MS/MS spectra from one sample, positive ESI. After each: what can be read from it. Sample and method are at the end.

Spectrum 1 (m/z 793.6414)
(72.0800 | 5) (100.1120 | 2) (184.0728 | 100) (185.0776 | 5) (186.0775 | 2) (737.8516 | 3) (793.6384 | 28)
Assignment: Ion C43H90N2O8P+, likely [M+NH4]+ of C43H86NO8P; structure open. It comes off at 546 s.
Fragment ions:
- 793.6384 C43H90N2O8P+ precursor
- 184.0728 C5H15NO4P+
- 72.0800 C4H10N+

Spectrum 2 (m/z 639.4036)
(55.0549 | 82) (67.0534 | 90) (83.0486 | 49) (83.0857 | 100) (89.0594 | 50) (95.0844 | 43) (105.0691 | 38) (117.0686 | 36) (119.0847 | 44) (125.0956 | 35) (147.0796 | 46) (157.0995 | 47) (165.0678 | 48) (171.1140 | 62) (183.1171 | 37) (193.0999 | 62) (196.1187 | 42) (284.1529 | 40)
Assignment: By mass alone: 119.0847 C9H11+, 105.0691 C8H9+, 89.0594 C4H9O2+, 83.0857 C6H11+, 67.0534 C5H7+, 55.0549 C4H7+. Commonly read as 89.0594 (polyethylene glycol unit), though other structures fit. Formula: undetermined. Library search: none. It comes off at 583 s.

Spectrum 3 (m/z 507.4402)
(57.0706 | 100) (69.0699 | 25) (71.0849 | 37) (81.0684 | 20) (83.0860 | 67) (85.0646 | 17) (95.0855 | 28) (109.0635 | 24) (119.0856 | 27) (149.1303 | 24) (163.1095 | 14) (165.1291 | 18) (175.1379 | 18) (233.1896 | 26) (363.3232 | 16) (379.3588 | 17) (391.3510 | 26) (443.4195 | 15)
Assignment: Best ion formula, uncertain: C32H59O4+. It comes off at 629 s.
Fragment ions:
- 379.3588 C25H47O2+
- 233.1896 C16H25O+
- 119.0856 C9H11+
- 95.0855 C7H11+
- 85.0646 C5H9O+
- 83.0860 C6H11+
- 71.0849 C5H11+
- 69.0699 C5H9+
- 57.0706 C4H9+

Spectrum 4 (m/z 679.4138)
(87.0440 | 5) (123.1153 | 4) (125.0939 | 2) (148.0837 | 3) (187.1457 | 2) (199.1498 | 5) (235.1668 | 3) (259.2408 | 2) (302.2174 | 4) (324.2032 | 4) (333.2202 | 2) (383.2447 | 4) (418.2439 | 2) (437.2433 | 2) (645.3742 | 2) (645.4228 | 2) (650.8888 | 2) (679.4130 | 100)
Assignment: By mass alone: 87.0440 C4H7O2+. Formula: undetermined. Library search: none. It comes off at 685 s.

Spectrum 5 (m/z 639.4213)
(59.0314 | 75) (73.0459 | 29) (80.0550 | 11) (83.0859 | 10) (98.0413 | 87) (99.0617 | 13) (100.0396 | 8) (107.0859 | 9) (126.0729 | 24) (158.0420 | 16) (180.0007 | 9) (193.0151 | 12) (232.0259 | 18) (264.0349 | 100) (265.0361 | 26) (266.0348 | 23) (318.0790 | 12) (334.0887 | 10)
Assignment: By mass alone: 107.0859 C8H11+, 100.0396 C4H6NO2+, 83.0859 C6H11+. Formula: undetermined. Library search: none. It comes off at 686 s.

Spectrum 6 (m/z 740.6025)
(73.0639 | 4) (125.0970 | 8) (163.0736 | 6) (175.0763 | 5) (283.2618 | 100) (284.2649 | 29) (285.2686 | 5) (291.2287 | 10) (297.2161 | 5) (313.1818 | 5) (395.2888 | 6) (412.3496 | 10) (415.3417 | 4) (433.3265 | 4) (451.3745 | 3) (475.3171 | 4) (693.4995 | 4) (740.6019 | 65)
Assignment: Best ion formula, uncertain: C43H82NO8+. It comes off at 697 s.
Fragment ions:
- 740.6019 C43H82NO8+ precursor
- 283.2618 C18H35O2+
- 73.0639 C4H9O+

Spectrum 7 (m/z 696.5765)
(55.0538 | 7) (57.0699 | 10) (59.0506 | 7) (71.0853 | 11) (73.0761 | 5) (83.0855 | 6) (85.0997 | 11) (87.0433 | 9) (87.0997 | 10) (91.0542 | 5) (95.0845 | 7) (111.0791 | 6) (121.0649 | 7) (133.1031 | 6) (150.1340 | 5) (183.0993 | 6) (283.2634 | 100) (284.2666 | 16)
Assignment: Best ion formula, uncertain: C41H78NO7+. It comes off at 701 s.
Fragment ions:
- 283.2634 C18H35O2+
- 121.0649 C8H9O+
- 95.0845 C7H11+
- 91.0542 C7H7+
- 87.0433 C4H7O2+
- 83.0855 C6H11+
- 71.0853 C5H11+
- 57.0699 C4H9+
- 55.0538 C4H7+

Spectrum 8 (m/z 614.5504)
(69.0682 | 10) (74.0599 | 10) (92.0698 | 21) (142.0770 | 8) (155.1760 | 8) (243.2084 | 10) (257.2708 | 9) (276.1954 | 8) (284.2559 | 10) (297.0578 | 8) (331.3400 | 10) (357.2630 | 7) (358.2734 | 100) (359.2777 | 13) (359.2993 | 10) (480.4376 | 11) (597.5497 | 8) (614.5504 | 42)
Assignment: Formula candidates: C40H72NO3+ 0.72. Assuming C40H72NO3+: fragment formulas: 358.2734 C23H36NO2+, 276.1954 C17H26NO2+, 92.0698 C3H10NO2+, 74.0599 C3H8NO+. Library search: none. It comes off at 711 s.

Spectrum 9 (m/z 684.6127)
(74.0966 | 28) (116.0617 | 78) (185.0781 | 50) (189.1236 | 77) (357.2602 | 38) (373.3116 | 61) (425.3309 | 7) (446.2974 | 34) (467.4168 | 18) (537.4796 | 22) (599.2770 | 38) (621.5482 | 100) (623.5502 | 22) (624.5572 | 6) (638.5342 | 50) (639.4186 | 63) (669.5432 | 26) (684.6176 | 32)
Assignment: Best ion formula, uncertain: C41H82NO6+. It comes off at 729 s.

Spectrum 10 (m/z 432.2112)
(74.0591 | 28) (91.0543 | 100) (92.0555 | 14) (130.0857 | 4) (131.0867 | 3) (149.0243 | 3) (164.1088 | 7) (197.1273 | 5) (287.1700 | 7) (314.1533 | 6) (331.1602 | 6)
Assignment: By mass alone: 91.0543 C7H7+, 74.0591 C3H8NO+. Commonly read as 91.0543 (benzyl or tropylium), though other structures fit. Formula: undetermined. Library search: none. It comes off at 740 s.

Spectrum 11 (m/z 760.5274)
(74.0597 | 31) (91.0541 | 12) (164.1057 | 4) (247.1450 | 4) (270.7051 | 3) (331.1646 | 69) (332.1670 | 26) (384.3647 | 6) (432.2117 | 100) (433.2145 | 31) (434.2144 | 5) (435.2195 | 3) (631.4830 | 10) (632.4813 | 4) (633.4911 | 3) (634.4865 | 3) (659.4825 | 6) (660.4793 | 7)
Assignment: By mass alone: 91.0541 C7H7+, 74.0597 C3H8NO+. Formula: undetermined. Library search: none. It comes off at 740 s.

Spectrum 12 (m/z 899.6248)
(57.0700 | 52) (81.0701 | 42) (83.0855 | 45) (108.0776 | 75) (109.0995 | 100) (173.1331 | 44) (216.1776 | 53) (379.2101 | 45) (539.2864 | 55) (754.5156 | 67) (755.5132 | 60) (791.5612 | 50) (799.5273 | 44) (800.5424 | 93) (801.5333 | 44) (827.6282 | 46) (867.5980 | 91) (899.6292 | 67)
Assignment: Mass differences fit CH4O to 867.5980. By mass alone: 173.1331 C13H17+, 83.0855 C6H11+, 81.0701 C6H9+, 57.0700 C4H9+. Formula: undetermined. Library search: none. It comes off at 742 s.

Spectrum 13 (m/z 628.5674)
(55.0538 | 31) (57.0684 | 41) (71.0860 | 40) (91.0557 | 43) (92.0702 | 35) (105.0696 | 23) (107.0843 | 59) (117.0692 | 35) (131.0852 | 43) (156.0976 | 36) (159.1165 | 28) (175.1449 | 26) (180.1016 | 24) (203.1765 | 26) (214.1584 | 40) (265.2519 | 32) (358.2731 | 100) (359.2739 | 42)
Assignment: By mass alone: 159.1165 C12H15+, 131.0852 C10H11+, 117.0692 C9H9+, 105.0696 C8H9+, 92.0702 C3H10NO2+, 71.0860 C5H11+, 55.0538 C4H7+. Formula: undetermined. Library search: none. It comes off at 760 s.

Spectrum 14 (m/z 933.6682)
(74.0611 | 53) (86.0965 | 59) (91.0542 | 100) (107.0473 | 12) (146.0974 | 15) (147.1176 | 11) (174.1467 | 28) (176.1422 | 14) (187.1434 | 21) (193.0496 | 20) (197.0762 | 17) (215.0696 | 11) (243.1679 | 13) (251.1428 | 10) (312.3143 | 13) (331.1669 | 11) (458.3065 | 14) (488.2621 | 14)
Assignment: By mass alone: 147.1176 C11H15+, 91.0542 C7H7+, 86.0965 C5H12N+. Commonly read as 91.0542 (benzyl or tropylium), 86.0965 (leucine or isoleucine immonium), though other structures fit. Formula: undetermined. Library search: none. It comes off at 764 s.

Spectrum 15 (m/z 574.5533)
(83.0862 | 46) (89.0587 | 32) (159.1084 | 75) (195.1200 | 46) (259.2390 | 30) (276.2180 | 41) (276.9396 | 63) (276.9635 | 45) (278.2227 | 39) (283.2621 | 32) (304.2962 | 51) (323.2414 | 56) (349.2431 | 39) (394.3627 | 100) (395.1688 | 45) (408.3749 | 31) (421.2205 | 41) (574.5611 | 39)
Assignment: By mass alone: 83.0862 C6H11+. Formula: undetermined. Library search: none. It comes off at 798 s.

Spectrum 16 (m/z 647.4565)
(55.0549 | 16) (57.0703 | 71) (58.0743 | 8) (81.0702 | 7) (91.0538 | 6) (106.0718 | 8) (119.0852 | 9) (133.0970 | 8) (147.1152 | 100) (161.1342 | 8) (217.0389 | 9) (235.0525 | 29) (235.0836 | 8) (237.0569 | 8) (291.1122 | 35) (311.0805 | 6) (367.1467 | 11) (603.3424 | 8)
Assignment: By mass alone: 133.0970 C5H13N2O2+, 119.0852 C9H11+, 91.0538 C7H7+, 81.0702 C6H9+, 57.0703 C4H9+, 55.0549 C4H7+. Formula: undetermined. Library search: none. It comes off at 837 s.

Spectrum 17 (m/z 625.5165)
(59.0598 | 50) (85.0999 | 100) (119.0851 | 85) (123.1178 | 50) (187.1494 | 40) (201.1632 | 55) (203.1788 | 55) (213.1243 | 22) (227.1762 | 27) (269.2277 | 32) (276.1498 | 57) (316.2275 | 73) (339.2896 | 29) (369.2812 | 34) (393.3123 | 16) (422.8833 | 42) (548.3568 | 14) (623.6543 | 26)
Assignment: By mass alone: 119.0851 C9H11+, 59.0598 C2H7N2+. Formula: undetermined. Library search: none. It comes off at 864 s.

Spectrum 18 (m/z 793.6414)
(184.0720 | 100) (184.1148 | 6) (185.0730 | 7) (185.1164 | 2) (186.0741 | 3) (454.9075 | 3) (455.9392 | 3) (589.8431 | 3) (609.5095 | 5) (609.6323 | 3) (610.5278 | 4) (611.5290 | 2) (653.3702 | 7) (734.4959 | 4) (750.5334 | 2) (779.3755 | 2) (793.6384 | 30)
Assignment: Ion C43H90N2O8P+, likely [M+NH4]+ of C43H86NO8P; structure open. It comes off at 868 s.
Fragment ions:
- 793.6384 C43H90N2O8P+ precursor
- 184.0720 C9H12O4+•

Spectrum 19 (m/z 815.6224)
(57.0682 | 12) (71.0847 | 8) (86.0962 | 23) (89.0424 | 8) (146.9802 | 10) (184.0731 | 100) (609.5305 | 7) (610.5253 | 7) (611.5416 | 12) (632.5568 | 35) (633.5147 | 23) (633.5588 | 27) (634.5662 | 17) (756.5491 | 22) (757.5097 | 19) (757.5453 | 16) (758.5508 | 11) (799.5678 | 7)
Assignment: Best ion formula, uncertain: C43H89N2NaO8P+. Another ion of the same compound would help confirm this. It comes off at 873 s.
Fragment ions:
- 757.5453 C39H79N2NaO8P+ (C4H10 lost)
- 756.5491 C40H80NNaO8P+ (C3H9N lost)
- 632.5568 C38H75NNaO4+
- 609.5305 C33H74N2O5P+
- 86.0962 C5H12N+
- 71.0847 C5H11+

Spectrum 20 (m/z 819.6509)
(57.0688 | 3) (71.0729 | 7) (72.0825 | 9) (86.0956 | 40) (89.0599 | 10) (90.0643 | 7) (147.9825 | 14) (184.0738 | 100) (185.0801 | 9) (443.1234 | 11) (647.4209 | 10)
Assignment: By mass alone: 89.0599 C4H9O2+, 86.0956 C5H12N+. Formula: undetermined. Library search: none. It comes off at 881 s.

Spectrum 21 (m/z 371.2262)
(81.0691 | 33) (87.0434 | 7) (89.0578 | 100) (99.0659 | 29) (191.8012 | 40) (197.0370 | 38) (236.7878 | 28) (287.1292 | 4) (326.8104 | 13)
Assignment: Best ion formula, uncertain: C16H35O9+. May be an in-source fragment. Some main peaks are unassigned, so the spectrum may be mixed. It comes off at 899 s.

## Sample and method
Organism: Tunicata
Mass spectrometer: 6545 Q-TOF LC/MS
Preparation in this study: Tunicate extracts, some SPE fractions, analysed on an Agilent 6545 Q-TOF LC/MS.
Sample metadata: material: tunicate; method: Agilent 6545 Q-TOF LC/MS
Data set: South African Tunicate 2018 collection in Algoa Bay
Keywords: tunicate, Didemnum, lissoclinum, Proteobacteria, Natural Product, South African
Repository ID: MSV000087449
